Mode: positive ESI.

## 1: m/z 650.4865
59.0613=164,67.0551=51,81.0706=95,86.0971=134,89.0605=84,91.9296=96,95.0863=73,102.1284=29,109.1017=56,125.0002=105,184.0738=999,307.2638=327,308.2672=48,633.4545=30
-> Low-mass fragments fit 95.0863 C7H11+, 89.0605 C4H9O2+, 86.0971 C5H12N+, 81.0706 C6H9+, 67.0551 C5H7+, 59.0613 C2H7N2+. Eluted at 4.6 min.

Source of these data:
Instrument: Q-Exactive
Preparation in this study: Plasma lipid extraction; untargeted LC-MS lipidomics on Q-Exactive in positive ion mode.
Run type: pooled QC
Project: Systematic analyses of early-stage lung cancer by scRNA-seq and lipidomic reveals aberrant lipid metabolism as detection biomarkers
